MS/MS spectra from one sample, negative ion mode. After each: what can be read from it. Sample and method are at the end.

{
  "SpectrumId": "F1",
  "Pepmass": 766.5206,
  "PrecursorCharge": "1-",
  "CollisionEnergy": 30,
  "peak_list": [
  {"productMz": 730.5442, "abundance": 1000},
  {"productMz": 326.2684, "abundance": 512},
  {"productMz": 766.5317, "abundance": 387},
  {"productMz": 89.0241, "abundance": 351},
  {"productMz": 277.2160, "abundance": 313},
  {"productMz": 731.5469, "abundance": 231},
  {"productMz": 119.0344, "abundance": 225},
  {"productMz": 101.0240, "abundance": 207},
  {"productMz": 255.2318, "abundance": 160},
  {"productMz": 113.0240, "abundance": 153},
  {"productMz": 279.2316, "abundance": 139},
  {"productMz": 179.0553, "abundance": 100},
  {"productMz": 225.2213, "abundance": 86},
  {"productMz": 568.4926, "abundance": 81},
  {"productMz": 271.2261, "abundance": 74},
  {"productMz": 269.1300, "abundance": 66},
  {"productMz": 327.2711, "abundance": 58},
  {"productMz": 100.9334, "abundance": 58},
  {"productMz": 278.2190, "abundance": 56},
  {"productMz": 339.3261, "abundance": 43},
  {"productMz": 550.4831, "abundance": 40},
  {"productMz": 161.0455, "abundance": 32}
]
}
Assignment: Losses from the precursor: HCl to 730.5442. Likely formula C40H77NO10 ([M+Cl]-, ion C40H77ClNO10-). Class: Sphingolipids. Retention time: 5.3 min.

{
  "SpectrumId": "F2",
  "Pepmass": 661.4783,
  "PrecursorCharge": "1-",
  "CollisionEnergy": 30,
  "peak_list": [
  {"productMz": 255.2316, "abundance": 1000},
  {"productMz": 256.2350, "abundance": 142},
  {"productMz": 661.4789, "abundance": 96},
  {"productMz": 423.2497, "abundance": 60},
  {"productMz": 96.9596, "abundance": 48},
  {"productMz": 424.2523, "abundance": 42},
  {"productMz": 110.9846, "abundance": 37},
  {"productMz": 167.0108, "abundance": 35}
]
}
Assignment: Tentatively CCCCCCCCCCCCCCCC(=O)OCC(COP(=O)(O)OC)OC(=O)CCCCCCCCCCCCCCC or a related isomer (C36H71O8P, [M-H]-). Class: Glycerophospholipids. Retention time: 5.3 min.
Candidates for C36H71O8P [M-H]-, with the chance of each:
  CCCCCCCCCCCCCCCC(=O)OCC(COP(=O)(O)OC)OC(=O)CCCCCCCCCCCCCCC, p=0.52
  CCCCCCCCCCCCCCCCCC(=O)OC(COC(=O)CCCCCCCCCCCCC)COP(=O)(O)OC, p=0.06
  CCCCCCCCCCCCCCCCC(=O)OC(COC(=O)CCCCCCCCCCCCCC)COP(=O)(O)OC, p=0.06
  something else, p=0.36

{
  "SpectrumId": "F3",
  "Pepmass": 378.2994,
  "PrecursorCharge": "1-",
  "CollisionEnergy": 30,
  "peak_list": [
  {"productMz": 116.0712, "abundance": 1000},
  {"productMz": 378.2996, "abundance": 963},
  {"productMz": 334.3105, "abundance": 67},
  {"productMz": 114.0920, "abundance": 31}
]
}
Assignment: A weak lead: FA 18:2 amide of valine, C23H41NO3, [M-H]-. Retention time: 5.3 min.

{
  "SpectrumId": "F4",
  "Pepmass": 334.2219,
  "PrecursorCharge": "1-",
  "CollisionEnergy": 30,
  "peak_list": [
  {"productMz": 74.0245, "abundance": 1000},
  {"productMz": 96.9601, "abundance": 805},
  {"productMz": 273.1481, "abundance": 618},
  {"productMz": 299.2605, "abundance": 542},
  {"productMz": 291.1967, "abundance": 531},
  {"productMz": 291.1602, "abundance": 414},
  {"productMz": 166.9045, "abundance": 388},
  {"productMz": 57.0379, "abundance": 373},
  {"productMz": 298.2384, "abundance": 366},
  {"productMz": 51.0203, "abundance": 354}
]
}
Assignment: Best ion formula, uncertain: C16H32NO6-. Much of the strong signal is not assigned to this ion. Retention time: 5.3 min.

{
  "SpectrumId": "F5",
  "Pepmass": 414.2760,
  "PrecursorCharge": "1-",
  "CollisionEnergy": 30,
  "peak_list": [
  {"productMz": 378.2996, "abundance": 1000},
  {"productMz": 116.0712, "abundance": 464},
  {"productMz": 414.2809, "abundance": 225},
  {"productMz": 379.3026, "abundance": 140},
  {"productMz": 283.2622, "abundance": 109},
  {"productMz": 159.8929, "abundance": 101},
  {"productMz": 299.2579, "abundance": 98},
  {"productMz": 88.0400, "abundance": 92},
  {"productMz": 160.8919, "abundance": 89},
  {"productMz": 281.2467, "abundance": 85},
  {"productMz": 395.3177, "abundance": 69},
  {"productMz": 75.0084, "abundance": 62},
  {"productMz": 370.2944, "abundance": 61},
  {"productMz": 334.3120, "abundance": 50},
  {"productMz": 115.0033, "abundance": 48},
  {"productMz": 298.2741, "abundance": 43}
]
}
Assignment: Losses from the precursor: HCl to 378.2996. Likely the lipid FA 18:2 amide of valine (C23H41NO3, [M+Cl]-). Retention time: 5.3 min.

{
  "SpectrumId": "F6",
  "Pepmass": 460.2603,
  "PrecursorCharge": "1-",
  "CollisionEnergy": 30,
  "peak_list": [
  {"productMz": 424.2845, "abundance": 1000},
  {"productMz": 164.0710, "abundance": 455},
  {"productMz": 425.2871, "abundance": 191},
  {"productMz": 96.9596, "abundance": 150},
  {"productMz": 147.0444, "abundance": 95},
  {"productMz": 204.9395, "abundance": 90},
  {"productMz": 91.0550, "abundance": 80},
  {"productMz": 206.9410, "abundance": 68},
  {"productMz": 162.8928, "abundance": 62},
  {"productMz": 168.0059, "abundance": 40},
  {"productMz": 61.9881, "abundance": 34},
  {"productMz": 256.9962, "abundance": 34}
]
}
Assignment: Losses from the precursor: HCl to 424.2845. Likely formula C27H39NO3 ([M+Cl]-, ion C27H39ClNO3-). Retention time: 5.3 min.

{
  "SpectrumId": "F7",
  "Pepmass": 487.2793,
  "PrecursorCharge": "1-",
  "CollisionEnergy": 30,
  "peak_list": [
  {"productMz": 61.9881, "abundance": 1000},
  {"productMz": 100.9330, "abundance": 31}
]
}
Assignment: Ranked ion formulas (unconfirmed): C27H39N2O6-, score 0.85. Retention time: 5.3 min.

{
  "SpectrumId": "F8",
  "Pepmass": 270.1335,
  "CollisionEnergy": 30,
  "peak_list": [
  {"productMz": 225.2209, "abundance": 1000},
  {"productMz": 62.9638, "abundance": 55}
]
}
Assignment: The ion is C14H22O3P-. The selected precursor is its M+1 isotope peak. Retention time: 5.3 min.

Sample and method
Sample origin: Medicago sativa (alfalfa silage)
Instrument: Thermo Orbitrap Exploris 120
Material: alfalfa silage
Method: negative mode
Treatment: no inoculation (water spray control)
This injection: chromatography: Reversed phase; Phenomenex Kinetex HILIC (50 x 2.1 mm, 2.6 μm); factor: No inoculation; sample source: CK Silage
Project: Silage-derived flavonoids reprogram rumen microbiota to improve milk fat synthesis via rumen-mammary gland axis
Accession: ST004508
